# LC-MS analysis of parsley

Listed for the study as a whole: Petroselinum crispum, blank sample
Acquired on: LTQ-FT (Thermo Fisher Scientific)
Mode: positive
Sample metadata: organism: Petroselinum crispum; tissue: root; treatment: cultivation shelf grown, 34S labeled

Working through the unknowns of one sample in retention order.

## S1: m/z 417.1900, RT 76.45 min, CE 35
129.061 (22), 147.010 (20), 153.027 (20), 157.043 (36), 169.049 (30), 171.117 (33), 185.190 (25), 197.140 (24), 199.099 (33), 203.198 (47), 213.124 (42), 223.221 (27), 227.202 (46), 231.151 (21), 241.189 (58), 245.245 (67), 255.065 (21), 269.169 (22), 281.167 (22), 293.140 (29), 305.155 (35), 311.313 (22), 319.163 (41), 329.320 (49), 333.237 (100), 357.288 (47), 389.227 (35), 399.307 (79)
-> Fragments with one fitting formula: 171.117 C13H15+.

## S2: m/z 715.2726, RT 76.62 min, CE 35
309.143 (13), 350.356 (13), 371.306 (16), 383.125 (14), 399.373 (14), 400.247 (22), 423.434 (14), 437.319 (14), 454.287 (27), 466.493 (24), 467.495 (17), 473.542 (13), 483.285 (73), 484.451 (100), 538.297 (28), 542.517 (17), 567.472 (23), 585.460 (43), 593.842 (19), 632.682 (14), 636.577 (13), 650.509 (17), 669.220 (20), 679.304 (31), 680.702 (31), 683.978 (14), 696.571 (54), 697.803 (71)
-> Ion formula probably C38H44NaO12+. Some main peaks are unassigned, so the spectrum may be mixed.

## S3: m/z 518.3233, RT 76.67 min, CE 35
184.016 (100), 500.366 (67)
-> A weak lead: LPC 18:3, C26H48NO7P, [M+H]+. This scan alone may not settle the call. (p = 0.57) The spectrum may be mixed.
Peak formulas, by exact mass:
- 184.016 = C7H7NO3P+

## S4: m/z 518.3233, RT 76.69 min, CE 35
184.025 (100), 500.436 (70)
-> Ion formula probably C26H49NO7P+. This scan alone may not settle the call. The spectrum may be mixed.

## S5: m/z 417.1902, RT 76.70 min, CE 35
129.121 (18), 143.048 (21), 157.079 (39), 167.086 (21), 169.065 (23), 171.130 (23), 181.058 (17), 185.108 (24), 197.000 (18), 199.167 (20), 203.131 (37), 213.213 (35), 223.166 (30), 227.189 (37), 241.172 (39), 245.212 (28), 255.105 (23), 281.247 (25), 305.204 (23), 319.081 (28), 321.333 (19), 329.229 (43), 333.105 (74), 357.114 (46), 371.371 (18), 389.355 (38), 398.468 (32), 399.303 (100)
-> Fragments with one fitting formula: 167.086 C13H11+.

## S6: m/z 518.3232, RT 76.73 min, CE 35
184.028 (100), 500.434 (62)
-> Ion formula probably C26H49NO7P+. This scan alone may not settle the call. (p = 0.80) The spectrum may be mixed.
Peak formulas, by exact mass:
- 184.028 = C8H9O3P+•

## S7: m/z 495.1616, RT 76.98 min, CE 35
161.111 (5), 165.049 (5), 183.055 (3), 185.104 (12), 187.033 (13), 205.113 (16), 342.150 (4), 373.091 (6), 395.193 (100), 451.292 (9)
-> Ranked ion formulas (unconfirmed): C24H29FKN4O2S+ (80% of fragment height).

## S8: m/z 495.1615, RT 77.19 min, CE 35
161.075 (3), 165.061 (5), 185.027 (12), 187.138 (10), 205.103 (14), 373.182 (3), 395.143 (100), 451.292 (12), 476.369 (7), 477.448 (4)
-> No confident match or formula.

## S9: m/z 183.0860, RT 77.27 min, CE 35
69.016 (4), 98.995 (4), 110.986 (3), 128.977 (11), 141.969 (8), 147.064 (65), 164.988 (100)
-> Ion formula probably C6H15O6+. Some main peaks are unassigned, so the spectrum may be mixed. The spectrum may be mixed.

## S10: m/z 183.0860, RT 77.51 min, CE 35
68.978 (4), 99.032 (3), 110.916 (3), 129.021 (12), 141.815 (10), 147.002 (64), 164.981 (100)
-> Ion formula probably C6H15O6+. This scan alone may not settle the call. Some main peaks are unassigned, so the spectrum may be mixed.

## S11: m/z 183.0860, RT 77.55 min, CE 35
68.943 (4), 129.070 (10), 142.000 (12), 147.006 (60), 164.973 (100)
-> Ion formula probably C6H15O6+. This scan alone may not settle the call. Some main peaks are unassigned, so the spectrum may be mixed.

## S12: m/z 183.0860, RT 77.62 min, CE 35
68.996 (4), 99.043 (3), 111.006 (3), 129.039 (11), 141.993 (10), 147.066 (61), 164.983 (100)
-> Ion formula probably C6H15O6+. This scan alone may not settle the call. Some main peaks are unassigned, so the spectrum may be mixed.

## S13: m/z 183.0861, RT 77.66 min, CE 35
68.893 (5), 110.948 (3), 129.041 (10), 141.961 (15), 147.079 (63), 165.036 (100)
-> Ion formula probably C6H15O6+. This scan alone may not settle the call. Some main peaks are unassigned, so the spectrum may be mixed. The spectrum may be mixed.

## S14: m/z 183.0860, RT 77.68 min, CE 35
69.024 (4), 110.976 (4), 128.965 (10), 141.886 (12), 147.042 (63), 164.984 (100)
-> Ion formula probably C6H15O6+. This scan alone may not settle the call. Some main peaks are unassigned, so the spectrum may be mixed.

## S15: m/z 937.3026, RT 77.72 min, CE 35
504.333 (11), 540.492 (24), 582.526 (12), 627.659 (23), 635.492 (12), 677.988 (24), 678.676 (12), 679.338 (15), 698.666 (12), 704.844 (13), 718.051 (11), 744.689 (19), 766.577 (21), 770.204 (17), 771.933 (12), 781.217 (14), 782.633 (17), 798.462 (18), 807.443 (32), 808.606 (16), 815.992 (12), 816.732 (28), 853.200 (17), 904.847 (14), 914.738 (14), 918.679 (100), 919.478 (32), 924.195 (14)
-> Ion formula probably C36H57O28+. Some main peaks are unassigned, so the spectrum may be mixed.
